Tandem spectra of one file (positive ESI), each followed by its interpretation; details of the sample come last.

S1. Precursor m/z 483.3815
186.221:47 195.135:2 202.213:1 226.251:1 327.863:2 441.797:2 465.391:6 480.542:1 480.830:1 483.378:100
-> Formula candidates: C27H51N2O5+ (score 0.16, explains 36%). It comes off at 592 s.

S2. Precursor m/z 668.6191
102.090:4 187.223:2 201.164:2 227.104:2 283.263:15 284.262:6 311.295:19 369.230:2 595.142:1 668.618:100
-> Ion formula C41H82NO5+; adduct and structure open. This scan alone may not settle the call. Confidence 0.96. It comes off at 633 s.

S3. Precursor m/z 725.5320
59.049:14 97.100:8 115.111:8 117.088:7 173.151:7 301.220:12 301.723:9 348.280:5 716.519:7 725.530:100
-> By mass alone: 97.100 C7H13+, 59.049 C3H7O+. It comes off at 603 s.

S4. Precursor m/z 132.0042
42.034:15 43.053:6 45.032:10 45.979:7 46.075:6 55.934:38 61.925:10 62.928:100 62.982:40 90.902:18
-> Likely inorganic or metal-containing ion. This scan alone may not settle the call. Confidence 0.78. It comes off at 811 s.

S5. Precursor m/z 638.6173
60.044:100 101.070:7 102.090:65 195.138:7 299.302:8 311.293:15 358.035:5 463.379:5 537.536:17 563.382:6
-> Ion formula probably C39H80N3O3+. Confidence 0.60. It comes off at 649 s.

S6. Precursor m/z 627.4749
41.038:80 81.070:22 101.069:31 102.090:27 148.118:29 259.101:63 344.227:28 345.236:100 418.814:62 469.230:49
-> By mass alone: 81.070 C6H9+, 41.038 C3H5+. It comes off at 639 s.

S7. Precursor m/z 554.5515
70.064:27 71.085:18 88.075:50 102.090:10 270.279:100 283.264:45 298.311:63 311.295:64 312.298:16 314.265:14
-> By mass alone: 88.075 C4H10NO+, 71.085 C5H11+. It comes off at 595 s.

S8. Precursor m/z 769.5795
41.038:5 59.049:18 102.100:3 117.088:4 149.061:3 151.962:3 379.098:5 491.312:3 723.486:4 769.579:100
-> By mass alone: 59.049 C3H7O+, 41.038 C3H5+. It comes off at 628 s.

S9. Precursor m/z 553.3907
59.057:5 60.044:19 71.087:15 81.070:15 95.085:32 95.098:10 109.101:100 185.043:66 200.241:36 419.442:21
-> Ion formula probably C35H53O5+. Confidence 0.66. It comes off at 634 s.
Candidates for C35H52O5 [M+H]+, with the chance of each: furohyperforin, CC(C)=CCCC1(C)C(CC=C(C)C)CC23CC(C(C)(C)O)OC2=C(CC=C(C)C)C(=O)C1(C(=O)C(C)C)C3=O: 0.39; CC(C)=CCCC1(C)C(CC=C(C)C)CC2(CC=C(C)C)C(=O)C(C(=O)C(C)C)=C3OC(C(C)(C)O)CC31C2=O: 0.04; CC(C)=CCCC(C)=CCC12CC(CC=C(C)C)C(C)(C)C(C(=O)C(C)C)C(=O)C(CC=C(C)C)(OC1=O)C2=O: 0.04; not listed: 0.53

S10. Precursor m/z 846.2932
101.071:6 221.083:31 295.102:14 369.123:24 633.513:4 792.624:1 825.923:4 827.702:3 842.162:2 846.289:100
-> Likely siloxane background ion. Confidence 0.95. It comes off at 672 s.

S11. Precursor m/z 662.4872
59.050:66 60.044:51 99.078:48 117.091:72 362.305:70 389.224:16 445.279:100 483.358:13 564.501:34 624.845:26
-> By mass alone: 117.091 C6H13O2+, 60.044 C2H6NO+, 59.050 C3H7O+. It comes off at 611 s.

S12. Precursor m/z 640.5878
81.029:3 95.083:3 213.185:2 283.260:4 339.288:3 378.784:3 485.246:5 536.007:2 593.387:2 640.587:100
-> Ion formula probably C39H78NO5+. This scan alone may not settle the call. It comes off at 615 s.

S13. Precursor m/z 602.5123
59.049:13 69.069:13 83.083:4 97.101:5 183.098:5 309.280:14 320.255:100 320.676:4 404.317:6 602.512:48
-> By mass alone: 97.101 C7H13+, 59.049 C3H7O+. It comes off at 628 s.

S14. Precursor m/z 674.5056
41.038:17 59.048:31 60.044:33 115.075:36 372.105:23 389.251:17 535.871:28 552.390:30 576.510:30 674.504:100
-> By mass alone: 60.044 C2H6NO+, 59.048 C3H7O+, 41.038 C3H5+. It comes off at 604 s.

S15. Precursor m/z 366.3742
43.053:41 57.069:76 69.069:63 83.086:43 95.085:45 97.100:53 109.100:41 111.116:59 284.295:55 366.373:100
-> Likely the lipid FA 24:1 amide (C24H47NO, [M+H]+). Confidence 0.79. It comes off at 608 s.

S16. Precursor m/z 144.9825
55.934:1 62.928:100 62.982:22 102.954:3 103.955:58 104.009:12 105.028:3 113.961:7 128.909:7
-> Likely inorganic or metal-containing ion. Confidence 0.80. It comes off at 808 s.

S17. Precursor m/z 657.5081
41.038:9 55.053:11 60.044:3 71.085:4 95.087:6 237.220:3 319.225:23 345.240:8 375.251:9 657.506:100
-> By mass alone: 71.085 C5H11+, 60.044 C2H6NO+, 55.053 C4H7+, 41.038 C3H5+. It comes off at 652 s.

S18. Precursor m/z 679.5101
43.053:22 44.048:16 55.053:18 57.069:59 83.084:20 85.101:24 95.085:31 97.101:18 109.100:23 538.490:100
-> Ion formula probably C36H73NO8P+. The selected precursor is its M+1 isotope peak. It comes off at 620 s.

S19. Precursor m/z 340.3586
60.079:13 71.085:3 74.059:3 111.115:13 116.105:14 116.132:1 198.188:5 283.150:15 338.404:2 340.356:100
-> Ion formula C22H46NO+; adduct and structure open. This scan alone may not settle the call. It comes off at 605 s.

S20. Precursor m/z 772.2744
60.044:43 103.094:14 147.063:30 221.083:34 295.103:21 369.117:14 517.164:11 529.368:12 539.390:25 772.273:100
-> Likely siloxane background ion. This scan alone may not settle the call. Confidence 0.93. It comes off at 665 s.

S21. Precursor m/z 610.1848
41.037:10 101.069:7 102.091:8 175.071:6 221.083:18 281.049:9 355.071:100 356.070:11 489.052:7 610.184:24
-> Likely siloxane background ion. This scan alone may not settle the call. Confidence 0.93. It comes off at 636 s.

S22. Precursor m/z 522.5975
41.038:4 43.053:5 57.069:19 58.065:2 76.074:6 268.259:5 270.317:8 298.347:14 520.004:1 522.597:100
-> [M]+ of C36H76N; a weak lead is hexadecyl-dimethyl-octadecylazanium, CCCCCCCCCCCCCCCCCC[N+](C)(C)CCCCCCCCCCCCCCCC or something close to it. This scan alone may not settle the call. Confidence 0.52. It comes off at 650 s.
Candidates for C36H76N [M]+, with the chance of each: hexadecyl-dimethyl-octadecylazanium, CCCCCCCCCCCCCCCCCC[N+](C)(C)CCCCCCCCCCCCCCCC: 0.52; not listed: 0.48

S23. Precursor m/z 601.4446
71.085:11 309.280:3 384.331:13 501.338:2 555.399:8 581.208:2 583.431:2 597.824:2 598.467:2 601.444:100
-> Losses from the precursor: H2O to 583.431, C2H6O to 555.399. By mass alone: 71.085 C5H11+. It comes off at 636 s.

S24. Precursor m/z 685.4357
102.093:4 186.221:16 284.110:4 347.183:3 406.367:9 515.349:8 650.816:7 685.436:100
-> Ion formula probably C42H63NaO4P+. Another ion of the same compound would help confirm this. It comes off at 669 s.

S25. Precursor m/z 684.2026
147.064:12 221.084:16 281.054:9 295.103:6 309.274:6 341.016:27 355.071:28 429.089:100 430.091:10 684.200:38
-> Likely siloxane background ion. Confidence 0.95. It comes off at 644 s.

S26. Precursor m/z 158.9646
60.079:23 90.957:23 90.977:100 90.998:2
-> Likely inorganic or metal-containing ion. Confidence 0.65. It comes off at 801 s.

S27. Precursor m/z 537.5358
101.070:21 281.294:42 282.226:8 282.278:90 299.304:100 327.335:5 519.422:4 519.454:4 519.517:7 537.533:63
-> [M+H]+ of C34H68N2O2; a weak lead is N-[2-(hexadecanoylamino)ethyl]hexadecanamide, CCCCCCCCCCCCCCCC(=O)NCCNC(=O)CCCCCCCCCCCCCCC or something close to it. Confidence 0.64. It comes off at 648 s.
Candidates for C34H68N2O2 [M+H]+, with the chance of each: N-[2-(hexadecanoylamino)ethyl]hexadecanamide, CCCCCCCCCCCCCCCC(=O)NCCNC(=O)CCCCCCCCCCCCCCC: 0.64; not listed: 0.36

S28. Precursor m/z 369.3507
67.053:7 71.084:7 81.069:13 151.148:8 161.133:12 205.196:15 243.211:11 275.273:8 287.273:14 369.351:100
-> By mass alone: 161.133 C12H17+, 151.148 C11H19+, 81.069 C6H9+. It comes off at 629 s.

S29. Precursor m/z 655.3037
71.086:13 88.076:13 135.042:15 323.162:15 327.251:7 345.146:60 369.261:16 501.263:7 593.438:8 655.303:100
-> By mass alone: 88.076 C4H10NO+, 71.086 C5H11+. It comes off at 601 s.

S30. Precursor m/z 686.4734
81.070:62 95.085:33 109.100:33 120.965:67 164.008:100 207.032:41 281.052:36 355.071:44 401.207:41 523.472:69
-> By mass alone: 95.085 C7H11+, 81.070 C6H9+. It comes off at 606 s.

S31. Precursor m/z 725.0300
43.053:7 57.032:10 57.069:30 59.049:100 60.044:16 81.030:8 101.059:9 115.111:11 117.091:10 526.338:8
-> By mass alone: 117.091 C6H13O2+, 101.059 C5H9O2+, 60.044 C2H6NO+, 59.049 C3H7O+. It comes off at 604 s.

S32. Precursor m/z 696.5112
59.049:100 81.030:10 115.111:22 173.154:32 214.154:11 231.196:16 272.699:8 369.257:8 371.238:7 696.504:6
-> By mass alone: 173.154 C10H21O2+, 59.049 C3H7O+. It comes off at 599 s.

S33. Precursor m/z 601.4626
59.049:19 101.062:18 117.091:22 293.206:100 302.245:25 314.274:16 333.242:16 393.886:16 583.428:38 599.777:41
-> By mass alone: 117.091 C6H13O2+, 59.049 C3H7O+. It comes off at 639 s.

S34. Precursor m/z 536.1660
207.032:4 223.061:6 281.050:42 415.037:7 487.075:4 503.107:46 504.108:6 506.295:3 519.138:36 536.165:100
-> Likely siloxane background ion. Confidence 0.95. It comes off at 619 s.

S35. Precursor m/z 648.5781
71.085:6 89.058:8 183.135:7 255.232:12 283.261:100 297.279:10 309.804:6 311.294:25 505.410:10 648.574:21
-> By mass alone: 71.085 C5H11+. Formula candidates: C37H78NO7+ (score 0.46, explains 64%). It comes off at 665 s.

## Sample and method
Instrument: 6545 Q-TOF LC/MS
Run type: blank
Project: Production of fungal quinones - problems and prospects MS data
Repository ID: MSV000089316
